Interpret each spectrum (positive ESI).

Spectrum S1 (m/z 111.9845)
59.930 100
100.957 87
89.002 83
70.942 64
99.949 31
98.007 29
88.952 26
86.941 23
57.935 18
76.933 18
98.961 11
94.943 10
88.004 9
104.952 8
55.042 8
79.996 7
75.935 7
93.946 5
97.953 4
Reads as inorganic or metal-containing ion. Retention 18.5 min.

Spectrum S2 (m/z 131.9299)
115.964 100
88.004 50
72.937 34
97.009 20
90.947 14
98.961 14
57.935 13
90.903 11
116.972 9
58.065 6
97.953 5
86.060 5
Reads as inorganic or metal-containing ion. Retention 18.5 min.

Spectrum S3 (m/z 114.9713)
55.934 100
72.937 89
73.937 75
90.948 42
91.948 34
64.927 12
Reads as iron adduct ion (FeC2H5NO+). Retention 18.5 min.

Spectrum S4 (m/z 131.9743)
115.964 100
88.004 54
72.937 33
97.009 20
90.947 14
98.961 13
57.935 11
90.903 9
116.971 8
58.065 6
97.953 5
Reads as inorganic or metal-containing ion. Retention 18.6 min.

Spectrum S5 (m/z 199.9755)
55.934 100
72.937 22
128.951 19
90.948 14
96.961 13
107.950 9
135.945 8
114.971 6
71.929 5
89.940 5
Reads as inorganic or metal-containing ion. Retention 18.6 min.

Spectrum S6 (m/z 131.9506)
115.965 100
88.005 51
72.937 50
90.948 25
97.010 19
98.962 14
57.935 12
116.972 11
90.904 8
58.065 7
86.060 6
Reads as inorganic or metal-containing ion. Retention 18.6 min.

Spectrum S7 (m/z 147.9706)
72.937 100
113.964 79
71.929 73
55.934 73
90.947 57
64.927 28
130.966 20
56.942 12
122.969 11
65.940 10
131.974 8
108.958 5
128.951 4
Reads as inorganic or metal-containing ion. Retention 18.6 min.

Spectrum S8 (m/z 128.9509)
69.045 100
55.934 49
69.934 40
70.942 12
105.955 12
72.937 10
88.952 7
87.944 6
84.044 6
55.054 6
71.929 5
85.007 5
Reads as inorganic or metal-containing ion. This scan alone may not settle the call. Retention 18.6 min.

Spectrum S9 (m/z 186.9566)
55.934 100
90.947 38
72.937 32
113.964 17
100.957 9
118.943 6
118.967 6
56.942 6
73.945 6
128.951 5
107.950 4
Reads as inorganic or metal-containing ion. Retention 18.6 min.

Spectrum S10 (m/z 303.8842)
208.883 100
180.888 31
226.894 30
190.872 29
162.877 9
Reads as inorganic or metal-containing ion. Retention 18.6 min.

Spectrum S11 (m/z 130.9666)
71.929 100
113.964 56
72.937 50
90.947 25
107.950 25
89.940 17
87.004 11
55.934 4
Reads as inorganic or metal-containing ion. Retention 18.6 min.

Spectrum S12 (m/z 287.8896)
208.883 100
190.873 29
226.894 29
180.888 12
Reads as inorganic or metal-containing ion. Retention 18.6 min.

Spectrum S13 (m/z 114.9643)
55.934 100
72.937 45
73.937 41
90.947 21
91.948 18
Reads as inorganic or metal-containing ion. Retention 18.6 min.

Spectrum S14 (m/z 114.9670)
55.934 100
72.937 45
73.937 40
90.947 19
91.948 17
Reads as inorganic or metal-containing ion. Retention 18.6 min.

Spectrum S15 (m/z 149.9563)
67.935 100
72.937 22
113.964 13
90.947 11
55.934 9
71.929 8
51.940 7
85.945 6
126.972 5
Reads as inorganic or metal-containing ion. Retention 18.6 min.

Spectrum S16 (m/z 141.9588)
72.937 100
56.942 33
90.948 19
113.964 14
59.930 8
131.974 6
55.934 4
Reads as inorganic or metal-containing ion. Retention 18.6 min.

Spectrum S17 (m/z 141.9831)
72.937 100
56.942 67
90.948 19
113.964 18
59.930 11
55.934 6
Reads as inorganic or metal-containing ion. Retention 18.6 min.

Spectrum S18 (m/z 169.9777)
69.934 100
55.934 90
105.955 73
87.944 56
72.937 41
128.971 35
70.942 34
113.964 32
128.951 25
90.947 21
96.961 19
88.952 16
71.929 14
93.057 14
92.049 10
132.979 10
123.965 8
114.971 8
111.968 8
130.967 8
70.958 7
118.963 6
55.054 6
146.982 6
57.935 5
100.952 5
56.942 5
Reads as inorganic or metal-containing ion. Retention 18.6 min.

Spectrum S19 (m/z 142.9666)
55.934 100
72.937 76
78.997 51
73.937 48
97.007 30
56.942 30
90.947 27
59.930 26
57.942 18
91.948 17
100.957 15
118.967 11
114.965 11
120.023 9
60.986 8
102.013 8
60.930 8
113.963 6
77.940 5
Reads as inorganic or metal-containing ion. Retention 18.7 min.

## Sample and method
Sample origin: Piper
Instrument: Orbitrap ID-X
Preparation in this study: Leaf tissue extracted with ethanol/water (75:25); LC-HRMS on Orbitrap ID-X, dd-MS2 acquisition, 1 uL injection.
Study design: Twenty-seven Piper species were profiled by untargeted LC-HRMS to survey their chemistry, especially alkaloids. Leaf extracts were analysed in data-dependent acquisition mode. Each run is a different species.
Material: leaf
Extract: ethanol/water 75:25
Method: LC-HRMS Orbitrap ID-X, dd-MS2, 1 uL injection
Data set: Piper Plants LC-HRMS Screening
